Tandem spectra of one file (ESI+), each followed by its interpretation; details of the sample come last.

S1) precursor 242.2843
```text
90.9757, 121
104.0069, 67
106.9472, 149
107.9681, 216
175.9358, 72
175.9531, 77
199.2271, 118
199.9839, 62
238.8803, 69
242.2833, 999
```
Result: Tentative composition C16H36N+. Elutes at 14.0 min.

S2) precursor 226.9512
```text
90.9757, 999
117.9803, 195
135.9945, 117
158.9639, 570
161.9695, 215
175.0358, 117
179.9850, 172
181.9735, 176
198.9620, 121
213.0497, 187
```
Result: Reads as inorganic or metal-containing ion. A better scan would help confirm this. (p = 0.78). Elutes at 13.3 min.

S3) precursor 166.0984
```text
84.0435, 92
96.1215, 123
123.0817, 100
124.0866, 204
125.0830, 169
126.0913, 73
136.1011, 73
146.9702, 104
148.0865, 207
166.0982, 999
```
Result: Tentative composition C8H12N3O+. A better scan would help confirm this. (p = 0.77). Elutes at 13.6 min.
Candidates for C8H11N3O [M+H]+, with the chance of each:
N-(2,5-dimethylpyrimidin-4-yl)acetamide, CC(=O)Nc1nc(C)ncc1C (in silico) (0.06)
CC(=O)Nc1cnc(C)nc1C (in silico) (0.03)
CC(=O)Nc1nc(C)cnc1C (in silico) (0.03)
something else (0.88)
Assigned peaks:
166.0982: C8H12N3O+ precursor
148.0865: C8H10N3+ (H2O lost)
126.0913: C7H12NO+ (CN2 lost)
124.0866: C6H10N3+ (C2H2O lost)
84.0435: C4H6NO+ (C4H6N2 lost)

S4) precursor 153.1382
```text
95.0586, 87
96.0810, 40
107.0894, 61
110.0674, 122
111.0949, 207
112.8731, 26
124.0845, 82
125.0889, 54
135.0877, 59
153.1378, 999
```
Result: Tentative composition C9H17N2+. A better scan would help confirm this. Elutes at 14.1 min.

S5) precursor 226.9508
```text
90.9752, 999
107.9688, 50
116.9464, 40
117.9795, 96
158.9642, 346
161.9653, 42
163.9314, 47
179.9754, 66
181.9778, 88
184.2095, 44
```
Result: Reads as inorganic or metal-containing ion. (p = 0.80). Elutes at 13.8 min.

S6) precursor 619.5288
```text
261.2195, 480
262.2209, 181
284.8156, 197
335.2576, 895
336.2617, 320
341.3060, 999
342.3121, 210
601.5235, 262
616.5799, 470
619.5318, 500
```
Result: Tentative composition C39H71O5+. Elutes at 12.9 min.
Assigned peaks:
619.5318: C39H71O5+ precursor
601.5235: C39H69O4+ (H2O lost)
341.3060: C21H41O3+
335.2576: C21H35O3+
261.2195: C18H29O+

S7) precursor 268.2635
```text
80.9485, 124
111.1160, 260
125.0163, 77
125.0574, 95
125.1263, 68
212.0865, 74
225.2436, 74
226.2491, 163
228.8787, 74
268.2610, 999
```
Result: Tentative composition C17H34NO+. A better scan would help confirm this. Elutes at 14.0 min.

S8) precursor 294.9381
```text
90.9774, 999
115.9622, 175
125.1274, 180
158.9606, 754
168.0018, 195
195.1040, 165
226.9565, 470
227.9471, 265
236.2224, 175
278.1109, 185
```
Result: Probably not a sample metabolite as such: salt cluster ion, C4H4O8Na5+. A better scan would help confirm this. (p = 0.94). Elutes at 13.4 min.

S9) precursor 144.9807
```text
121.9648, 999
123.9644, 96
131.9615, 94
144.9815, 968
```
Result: Reads as inorganic or metal-containing ion. (p = 0.80). Elutes at 13.9 min.

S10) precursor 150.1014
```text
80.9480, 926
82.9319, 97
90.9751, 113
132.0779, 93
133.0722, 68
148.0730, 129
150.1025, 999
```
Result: Ion formula C8H12N3+; adduct and structure open. A better scan would help confirm this. Elutes at 14.1 min.

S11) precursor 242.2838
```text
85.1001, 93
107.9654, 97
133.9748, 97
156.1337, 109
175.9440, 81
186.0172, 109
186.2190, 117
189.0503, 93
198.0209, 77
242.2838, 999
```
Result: Tentative composition C16H36N+. A better scan would help confirm this. Elutes at 13.1 min.

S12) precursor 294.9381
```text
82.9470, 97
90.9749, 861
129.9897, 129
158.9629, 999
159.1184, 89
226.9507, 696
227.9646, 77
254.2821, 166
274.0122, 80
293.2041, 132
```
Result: Reads as inorganic or metal-containing ion. (p = 0.80). Elutes at 14.0 min.

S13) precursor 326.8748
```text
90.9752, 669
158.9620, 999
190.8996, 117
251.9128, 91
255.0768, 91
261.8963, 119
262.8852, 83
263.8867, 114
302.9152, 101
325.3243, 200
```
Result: Reads as inorganic or metal-containing ion. A better scan would help confirm this. (p = 0.64). Elutes at 13.9 min.

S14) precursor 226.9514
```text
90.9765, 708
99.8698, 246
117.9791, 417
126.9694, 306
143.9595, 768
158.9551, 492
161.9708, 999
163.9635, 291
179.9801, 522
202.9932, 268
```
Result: Reads as inorganic or metal-containing ion. A better scan would help confirm this. (p = 0.78). Elutes at 12.9 min.

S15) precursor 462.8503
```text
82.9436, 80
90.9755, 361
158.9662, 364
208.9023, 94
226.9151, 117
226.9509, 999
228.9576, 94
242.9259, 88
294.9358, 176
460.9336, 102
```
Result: Reads as inorganic or metal-containing ion. A better scan would help confirm this. (p = 0.63). Elutes at 14.0 min.

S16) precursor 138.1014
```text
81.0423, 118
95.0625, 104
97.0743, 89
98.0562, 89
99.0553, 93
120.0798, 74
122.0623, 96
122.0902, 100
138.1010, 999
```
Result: Tentative composition C7H12N3+. A better scan would help confirm this. Elutes at 13.9 min.

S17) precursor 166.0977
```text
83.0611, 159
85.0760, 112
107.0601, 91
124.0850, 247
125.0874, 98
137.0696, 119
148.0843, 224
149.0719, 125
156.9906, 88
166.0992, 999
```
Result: Neutral losses: NH3 to 149.0719. Small ions: 85.0760 C4H9N2+, 83.0611 C4H7N2+. Elutes at 13.2 min.

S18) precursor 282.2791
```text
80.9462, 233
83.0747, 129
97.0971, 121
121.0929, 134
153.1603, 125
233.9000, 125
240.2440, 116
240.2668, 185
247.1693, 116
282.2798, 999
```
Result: Tentative composition C18H36NO+. Elutes at 14.1 min.

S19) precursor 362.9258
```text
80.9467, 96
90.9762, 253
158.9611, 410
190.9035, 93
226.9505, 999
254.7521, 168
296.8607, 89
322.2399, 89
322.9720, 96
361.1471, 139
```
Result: Reads as inorganic or metal-containing ion. (p = 0.80). Elutes at 13.6 min.

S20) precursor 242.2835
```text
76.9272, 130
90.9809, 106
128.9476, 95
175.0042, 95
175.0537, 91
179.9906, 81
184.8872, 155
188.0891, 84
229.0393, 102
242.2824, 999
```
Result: Tentative composition C16H36N+. A better scan would help confirm this. Elutes at 13.5 min.

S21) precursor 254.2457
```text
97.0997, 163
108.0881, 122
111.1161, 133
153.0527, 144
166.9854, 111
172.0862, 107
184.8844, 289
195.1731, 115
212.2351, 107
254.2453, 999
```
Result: Tentative composition C16H32NO+. A better scan would help confirm this. Elutes at 14.0 min.

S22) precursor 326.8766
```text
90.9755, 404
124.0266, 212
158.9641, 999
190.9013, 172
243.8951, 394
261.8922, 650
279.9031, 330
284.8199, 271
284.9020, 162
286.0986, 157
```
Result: Reads as inorganic or metal-containing ion. A better scan would help confirm this. (p = 0.75). Elutes at 13.3 min.

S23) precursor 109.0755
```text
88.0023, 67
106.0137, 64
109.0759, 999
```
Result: Tentative composition C6H9N2+. A better scan would help confirm this. Elutes at 13.7 min.

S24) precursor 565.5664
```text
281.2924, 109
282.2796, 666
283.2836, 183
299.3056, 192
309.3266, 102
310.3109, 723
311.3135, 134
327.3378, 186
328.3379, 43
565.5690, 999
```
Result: Likely N-[2-(hexadecanoylamino)ethyl]octadecanamide, CCCCCCCCCCCCCCCCCC(=O)NCCNC(=O)CCCCCCCCCCCCCCC or a close isomer (C36H72N2O2, [M+H]+). (p = 0.72). Elutes at 13.1 min.
Candidates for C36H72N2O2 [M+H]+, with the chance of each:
N-[2-(hexadecanoylamino)ethyl]octadecanamide, CCCCCCCCCCCCCCCCCC(=O)NCCNC(=O)CCCCCCCCCCCCCCC (0.72)
something else (0.28)
Assigned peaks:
565.5690: C36H73N2O2+ precursor
327.3378: C20H43N2O+
310.3109: C20H40NO+
309.3266: C20H41N2+
299.3056: C18H39N2O+
282.2796: C18H36NO+
281.2924: C18H37N2+

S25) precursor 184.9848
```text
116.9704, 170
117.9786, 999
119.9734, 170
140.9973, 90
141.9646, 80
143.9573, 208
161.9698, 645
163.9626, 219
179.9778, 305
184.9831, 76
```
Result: Reads as inorganic or metal-containing ion. (p = 0.80). Elutes at 13.8 min.

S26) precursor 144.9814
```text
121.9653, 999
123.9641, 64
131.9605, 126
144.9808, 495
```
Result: Reads as inorganic or metal-containing ion. (p = 0.80). Elutes at 13.3 min.

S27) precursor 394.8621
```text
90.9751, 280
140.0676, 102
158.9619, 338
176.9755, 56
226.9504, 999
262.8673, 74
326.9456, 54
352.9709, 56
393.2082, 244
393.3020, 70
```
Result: Reads as inorganic or metal-containing ion. A better scan would help confirm this. (p = 0.72). Elutes at 14.1 min.

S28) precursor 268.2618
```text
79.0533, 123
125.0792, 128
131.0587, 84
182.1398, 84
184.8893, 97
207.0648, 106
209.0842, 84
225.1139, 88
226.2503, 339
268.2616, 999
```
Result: Tentative composition C17H34NO+. A better scan would help confirm this. Elutes at 13.5 min.

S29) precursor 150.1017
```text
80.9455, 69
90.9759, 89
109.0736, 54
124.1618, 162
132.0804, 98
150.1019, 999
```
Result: Tentative composition C8H12N3+. A better scan would help confirm this. Elutes at 13.1 min.

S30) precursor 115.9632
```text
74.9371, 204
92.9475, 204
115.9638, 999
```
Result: Reads as inorganic or metal-containing ion. A better scan would help confirm this. (p = 0.74). Elutes at 12.9 min.

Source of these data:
Sample origin: Citrus sinensis
Acquired on: maXis 4G
Study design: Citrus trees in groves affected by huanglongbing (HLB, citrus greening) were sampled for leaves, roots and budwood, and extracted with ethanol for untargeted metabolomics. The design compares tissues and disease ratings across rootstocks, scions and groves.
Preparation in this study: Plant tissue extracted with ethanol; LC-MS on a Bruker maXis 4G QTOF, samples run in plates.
Strain: Ruby Red
Hlb disease rating: 3
Genotype: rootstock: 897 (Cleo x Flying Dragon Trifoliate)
Material: Leaf
Health: Non-Survivor
Title: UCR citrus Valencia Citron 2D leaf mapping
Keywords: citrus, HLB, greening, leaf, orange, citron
